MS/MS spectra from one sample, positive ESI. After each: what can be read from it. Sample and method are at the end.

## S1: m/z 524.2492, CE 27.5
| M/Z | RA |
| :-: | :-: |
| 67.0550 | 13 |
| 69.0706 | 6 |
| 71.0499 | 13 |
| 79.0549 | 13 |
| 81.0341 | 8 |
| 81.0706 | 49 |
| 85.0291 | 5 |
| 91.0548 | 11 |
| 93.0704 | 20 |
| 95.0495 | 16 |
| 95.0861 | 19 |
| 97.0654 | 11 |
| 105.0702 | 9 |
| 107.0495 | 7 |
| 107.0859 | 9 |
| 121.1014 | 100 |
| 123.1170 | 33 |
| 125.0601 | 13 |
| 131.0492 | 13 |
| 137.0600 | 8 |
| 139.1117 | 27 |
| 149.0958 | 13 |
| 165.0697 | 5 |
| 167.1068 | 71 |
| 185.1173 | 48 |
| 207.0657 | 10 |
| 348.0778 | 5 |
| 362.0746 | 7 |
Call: Small ions: 167.1068 C10H15O2+, 149.0958 C10H13O+, 139.1117 C9H15O+, 137.0600 C8H9O2+, 125.0601 C7H9O2+, 123.1170 C9H15+, 121.1014 C9H13+, 107.0859 C8H11+, 107.0495 C7H7O+, 105.0702 C8H9+, 95.0495 C6H7O+, 93.0704 C7H9+, 91.0548 C7H7+.

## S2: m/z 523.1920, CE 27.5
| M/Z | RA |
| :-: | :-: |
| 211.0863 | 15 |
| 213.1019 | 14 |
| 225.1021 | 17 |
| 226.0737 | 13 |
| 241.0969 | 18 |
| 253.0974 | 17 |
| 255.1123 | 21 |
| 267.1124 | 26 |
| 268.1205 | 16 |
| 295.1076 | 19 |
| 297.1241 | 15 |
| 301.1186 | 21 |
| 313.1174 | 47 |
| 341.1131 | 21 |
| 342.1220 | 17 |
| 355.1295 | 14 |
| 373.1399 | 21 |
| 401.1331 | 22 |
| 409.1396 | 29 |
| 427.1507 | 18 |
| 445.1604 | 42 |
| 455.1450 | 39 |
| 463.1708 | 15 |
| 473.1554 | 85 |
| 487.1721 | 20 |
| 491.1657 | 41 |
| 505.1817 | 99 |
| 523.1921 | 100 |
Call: Mass differences fit H2O to 505.1817, CH4O to 491.1657, 2 H2O to 487.1721, C2H4O2 to 463.1708.

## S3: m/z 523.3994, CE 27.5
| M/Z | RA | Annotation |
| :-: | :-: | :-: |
| 55.0552 | 20 | C4H7+ |
| 57.0344 | 23 | C3H5O+ |
| 57.0707 | 65 | C4H9+ |
| 67.0550 | 39 | C5H7+ |
| 69.0706 | 15 | C5H9+ |
| 71.0863 | 43 | C5H11+ |
| 79.0548 | 25 | C6H7+ |
| 81.0342 | 100 | C5H5O+ |
| 81.0704 | 41 | C6H9+ |
| 83.0861 | 36 | C6H11+ |
| 85.0290 | 22 | C4H5O2+ |
| 85.1018 | 26 | C6H13+ |
| 91.0547 | 30 | C7H7+ |
| 93.0704 | 20 | C7H9+ |
| 95.0496 | 33 | C6H7O+ |
| 95.0861 | 42 | C7H11+ |
| 105.0700 | 21 | C8H9+ |
| 109.1015 | 22 | C8H13+ |
| 111.0808 | 12 | C7H11O+ |
| 119.0856 | 16 | C9H11+ |
| 131.0857 | 13 | C10H11+ |
| 175.1121 | 14 | C12H15O+ |
| 193.1226 | 46 | C12H17O2+ |
| 211.1326 | 37 | C12H19O3+ |
| 267.1595 | 48 | C15H23O4+ |
| 313.2736 | 56 | C19H37O3+ |
| 505.3883 | 25 | C31H53O5+ (H2O lost) |
| 523.3988 | 95 | C31H55O6+ (precursor) |
Call: C31H55O6+; most likely C31H54O6 as [M+H]+. No structure assigned.

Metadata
Source given for the study: Carya illinoinensis
MS platform: Q Exactive
Data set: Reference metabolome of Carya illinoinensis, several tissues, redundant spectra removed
